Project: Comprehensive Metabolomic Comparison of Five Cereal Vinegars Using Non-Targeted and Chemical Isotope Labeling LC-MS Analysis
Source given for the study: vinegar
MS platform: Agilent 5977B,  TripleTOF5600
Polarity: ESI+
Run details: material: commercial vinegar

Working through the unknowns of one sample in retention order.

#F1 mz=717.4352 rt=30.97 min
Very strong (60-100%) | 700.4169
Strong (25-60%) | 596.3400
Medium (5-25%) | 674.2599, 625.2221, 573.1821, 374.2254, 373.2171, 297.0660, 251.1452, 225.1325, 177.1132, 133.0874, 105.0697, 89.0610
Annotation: Fragments with one fitting formula: 105.0697 C8H9+, 89.0610 C4H9O2+.

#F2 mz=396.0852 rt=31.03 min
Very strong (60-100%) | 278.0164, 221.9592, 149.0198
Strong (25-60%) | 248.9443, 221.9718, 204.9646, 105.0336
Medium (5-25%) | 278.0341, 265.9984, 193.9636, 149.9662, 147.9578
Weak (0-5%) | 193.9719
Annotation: Likely inorganic or metal-containing ion. This scan alone may not settle the call. Estimated probability 0.65.

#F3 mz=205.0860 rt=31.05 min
Very strong (60-100%) | 149.0235 [C8H5O3+ from *C(=O)c1ccccc1C(=O)O]
Medium (5-25%) | 121.0293 [C7H5O2+ from *c1ccccc1C(=O)O], 93.0344 [C6H5O+], 65.0415
Annotation: [M+H-H2O]+ of C12H14O4, probably Monobutyl phthalate, CCCCOC(=O)c1ccccc1C(=O)O. Class: Benzene and substituted derivatives. Estimated probability 0.81.
Candidates for C12H14O4 [M+H-H2O]+, with the chance of each: 0.81 Monobutyl phthalate, CCCCOC(=O)c1ccccc1C(=O)O | 0.19 something else

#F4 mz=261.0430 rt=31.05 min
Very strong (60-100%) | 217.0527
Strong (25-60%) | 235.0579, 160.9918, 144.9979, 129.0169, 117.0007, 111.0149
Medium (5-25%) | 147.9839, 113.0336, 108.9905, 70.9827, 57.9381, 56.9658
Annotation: Likely calcium adduct ion: CaC12H13O4+. This scan alone may not settle the call. Estimated probability 0.79.

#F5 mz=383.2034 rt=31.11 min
Very strong (60-100%) | 383.2053 [precursor]
Medium (5-25%) | 327.1432 [C14H24NaO7+ loss of C4H8]
Weak (0-5%) | 267.1300, 225.0687
Annotation: Tentatively Tributyl citrate, CCCCOC(=O)CC(O)(CC(=O)OCCCC)C(=O)OCCCC (C18H32O7, [M+Na]+). This ion alone may not settle the call. Estimated probability 0.63.

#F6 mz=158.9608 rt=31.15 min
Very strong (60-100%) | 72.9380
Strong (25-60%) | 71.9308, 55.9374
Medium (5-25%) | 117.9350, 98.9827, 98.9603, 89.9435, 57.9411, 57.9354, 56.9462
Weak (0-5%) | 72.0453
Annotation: Likely inorganic or metal-containing ion. Estimated probability 0.80.

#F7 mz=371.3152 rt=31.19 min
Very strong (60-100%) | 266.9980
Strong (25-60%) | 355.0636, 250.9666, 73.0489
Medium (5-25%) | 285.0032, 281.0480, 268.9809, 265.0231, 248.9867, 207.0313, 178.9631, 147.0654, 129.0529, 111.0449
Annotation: Likely siloxane background ion. Estimated probability 0.95.

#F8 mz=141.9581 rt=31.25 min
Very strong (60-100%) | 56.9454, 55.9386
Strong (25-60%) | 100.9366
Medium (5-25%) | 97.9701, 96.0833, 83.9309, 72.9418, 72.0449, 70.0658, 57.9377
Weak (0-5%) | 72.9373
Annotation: Likely inorganic or metal-containing ion. Estimated probability 0.80.

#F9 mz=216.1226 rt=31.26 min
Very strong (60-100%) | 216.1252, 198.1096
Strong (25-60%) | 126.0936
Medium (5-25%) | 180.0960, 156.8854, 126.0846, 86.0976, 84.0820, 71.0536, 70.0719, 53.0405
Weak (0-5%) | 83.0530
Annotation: Best ion formula, uncertain: C10H18NO4+. This spectrum alone may not be enough to confirm it.

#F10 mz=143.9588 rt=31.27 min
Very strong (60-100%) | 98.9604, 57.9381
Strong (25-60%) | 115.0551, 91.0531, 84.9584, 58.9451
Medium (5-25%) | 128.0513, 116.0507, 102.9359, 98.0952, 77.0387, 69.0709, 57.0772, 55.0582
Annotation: Unassigned.

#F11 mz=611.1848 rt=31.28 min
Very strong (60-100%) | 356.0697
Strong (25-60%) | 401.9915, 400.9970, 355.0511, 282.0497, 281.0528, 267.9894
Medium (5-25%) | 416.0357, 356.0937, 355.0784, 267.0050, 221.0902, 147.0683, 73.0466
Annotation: Likely siloxane background ion. This scan alone may not settle the call. Estimated probability 0.93.

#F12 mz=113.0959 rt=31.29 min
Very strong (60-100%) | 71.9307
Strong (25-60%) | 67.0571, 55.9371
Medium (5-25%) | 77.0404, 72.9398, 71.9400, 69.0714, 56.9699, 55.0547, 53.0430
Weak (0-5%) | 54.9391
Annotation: Likely inorganic or metal-containing ion. Estimated probability 0.80.

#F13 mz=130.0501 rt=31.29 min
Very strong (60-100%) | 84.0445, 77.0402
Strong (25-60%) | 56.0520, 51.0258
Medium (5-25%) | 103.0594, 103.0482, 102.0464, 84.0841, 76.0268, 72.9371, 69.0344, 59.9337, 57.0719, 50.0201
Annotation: Ion formula C5H8NO3+; adduct and structure open.

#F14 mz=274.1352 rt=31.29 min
Very strong (60-100%) | 201.0480 [C12H10OP+ loss of C4H11N]
Strong (25-60%) | 256.2643
Medium (5-25%) | 274.1362 [precursor], 173.0505
Weak (0-5%) | 152.0628, 106.0874, 88.0807, 84.9618
Annotation: Best ion formula, uncertain: C16H21NOP+. Estimated probability 0.56.

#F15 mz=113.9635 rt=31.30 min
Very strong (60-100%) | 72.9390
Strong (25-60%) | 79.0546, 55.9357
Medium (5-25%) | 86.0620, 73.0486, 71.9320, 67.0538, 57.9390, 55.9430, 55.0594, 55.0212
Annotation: Likely inorganic or metal-containing ion. Estimated probability 0.80.

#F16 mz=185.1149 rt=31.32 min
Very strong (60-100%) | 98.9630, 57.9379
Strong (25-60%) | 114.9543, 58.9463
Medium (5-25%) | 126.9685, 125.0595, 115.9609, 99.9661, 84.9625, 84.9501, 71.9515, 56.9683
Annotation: Likely inorganic or metal-containing ion. Estimated probability 0.80.

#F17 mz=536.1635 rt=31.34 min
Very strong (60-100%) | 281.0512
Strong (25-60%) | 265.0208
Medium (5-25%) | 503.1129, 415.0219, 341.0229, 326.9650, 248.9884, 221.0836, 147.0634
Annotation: Likely siloxane background ion. Estimated probability 0.95.

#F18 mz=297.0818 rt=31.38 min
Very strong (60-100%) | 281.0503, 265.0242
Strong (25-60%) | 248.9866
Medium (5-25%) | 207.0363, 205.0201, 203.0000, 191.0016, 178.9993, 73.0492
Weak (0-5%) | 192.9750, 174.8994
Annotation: Likely siloxane background ion. Estimated probability 0.95.

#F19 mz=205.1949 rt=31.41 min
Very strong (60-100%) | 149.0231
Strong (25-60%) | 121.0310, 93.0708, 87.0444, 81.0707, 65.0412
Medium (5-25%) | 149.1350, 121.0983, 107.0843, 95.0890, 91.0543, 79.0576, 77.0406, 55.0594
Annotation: Best ion formula, uncertain: C15H25+. This spectrum alone may not be enough to confirm it. Some main peaks are unassigned, so the spectrum may be mixed.

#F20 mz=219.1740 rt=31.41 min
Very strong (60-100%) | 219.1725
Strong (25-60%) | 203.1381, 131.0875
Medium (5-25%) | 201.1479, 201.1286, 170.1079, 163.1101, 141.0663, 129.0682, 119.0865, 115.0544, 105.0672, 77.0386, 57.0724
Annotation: Fragments with one fitting formula: 119.0865 C9H11+, 77.0386 C6H5+.

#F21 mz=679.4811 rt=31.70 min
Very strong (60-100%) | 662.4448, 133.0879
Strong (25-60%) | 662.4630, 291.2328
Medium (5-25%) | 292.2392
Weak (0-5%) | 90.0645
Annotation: Best ion formula, uncertain: C35H68NO11+. The selected precursor is its M+1 isotope peak. Estimated probability 0.72.

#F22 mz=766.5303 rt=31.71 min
Very strong (60-100%) | 766.5342 [precursor]
Medium (5-25%) | 764.0772, 749.5021 [C39H73O13+ loss of NH3], 291.2332 [C19H31O2+]
Weak (0-5%) | 749.4756, 247.2037, 221.1333 [C17H17+], 147.0774, 133.0879, 89.0620
Annotation: Best ion formula, uncertain: C39H76NO13+. This spectrum alone may not be enough to confirm it. Estimated probability 0.50.
Candidates for C39H72O13 [M+NH4]+, with the chance of each: 0.29 CCCCCCCCCc1ccc(OCCOCCOCCOCCOCCOCCOCCOCCOCCOCCOCCOCCO)cc1 | 0.71 something else

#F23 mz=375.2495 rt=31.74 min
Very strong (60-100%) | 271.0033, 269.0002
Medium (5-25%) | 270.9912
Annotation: Ion formula C21H36NaO4+; adduct and structure open. This ion alone may not settle the call.

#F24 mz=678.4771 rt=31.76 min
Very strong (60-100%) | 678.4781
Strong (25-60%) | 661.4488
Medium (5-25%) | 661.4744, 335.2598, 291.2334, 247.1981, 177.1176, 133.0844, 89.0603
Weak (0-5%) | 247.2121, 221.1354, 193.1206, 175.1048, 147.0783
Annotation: Best ion formula, uncertain: C35H68NO11+. This scan alone may not settle the call.

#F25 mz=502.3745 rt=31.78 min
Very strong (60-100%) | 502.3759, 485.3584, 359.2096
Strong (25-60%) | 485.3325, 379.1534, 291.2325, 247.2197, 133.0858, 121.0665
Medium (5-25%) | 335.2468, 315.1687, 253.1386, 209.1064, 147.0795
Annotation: Best ion formula, uncertain: C27H52NO7+. This scan alone may not settle the call.

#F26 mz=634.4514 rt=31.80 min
Very strong (60-100%) | 634.4564 [precursor]
Strong (25-60%) | 617.4256 [C33H61O10+ loss of NH3]
Medium (5-25%) | 573.4169, 291.2291, 133.0851
Weak (0-5%) | 491.2637, 335.2599 [C21H35O3+], 265.1659 [C12H25O6+], 247.2031, 177.1055, 131.0719, 89.0601 [C4H9O2+]
Annotation: Tentatively Nonoxynol-9, CCCCCCCCCc1ccc(OCCOCCOCCOCCOCCOCCOCCOCCOCCO)cc1 (C33H60O10, [M+NH4]+). Class: Phenol ethers. This scan alone may not settle the call. Estimated probability 0.60.
Candidates for C33H60O10 [M+NH4]+, with the chance of each: 0.60 Nonoxynol-9, CCCCCCCCCc1ccc(OCCOCCOCCOCCOCCOCCOCCOCCOCCO)cc1 | 0.06 CCC(C)CCC(CC)c1ccc(OCCOCCOCCOCCOCCOCCOCCOCCOCCO)cc1 | 0.06 CCC(C)CC(C)(CC)c1ccc(OCCOCCOCCOCCOCCOCCOCCOCCOCCO)cc1 | 0.03 CCCCCCC(C)(C)c1ccc(OCCOCCOCCOCCOCCOCCOCCOCCOCCO)cc1 | 0.25 something else

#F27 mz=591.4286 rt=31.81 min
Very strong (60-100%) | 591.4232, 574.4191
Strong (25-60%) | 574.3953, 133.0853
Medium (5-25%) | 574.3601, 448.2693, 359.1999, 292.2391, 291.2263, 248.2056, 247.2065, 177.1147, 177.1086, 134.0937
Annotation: Best ion formula, uncertain: C31H60NO9+. The selected precursor is its M+1 isotope peak.

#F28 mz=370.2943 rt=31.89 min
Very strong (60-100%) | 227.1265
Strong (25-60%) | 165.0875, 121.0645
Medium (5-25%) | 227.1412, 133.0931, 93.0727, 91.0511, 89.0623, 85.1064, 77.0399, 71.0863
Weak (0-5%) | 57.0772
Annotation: Ion formula C21H40NO4+; adduct and structure open. This scan alone may not settle the call.

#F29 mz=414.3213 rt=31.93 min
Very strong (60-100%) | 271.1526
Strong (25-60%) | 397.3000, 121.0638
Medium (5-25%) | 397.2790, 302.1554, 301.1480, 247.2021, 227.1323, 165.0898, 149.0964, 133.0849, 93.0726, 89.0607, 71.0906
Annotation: Ion formula C23H44NO5+; adduct and structure open. This scan alone may not settle the call.
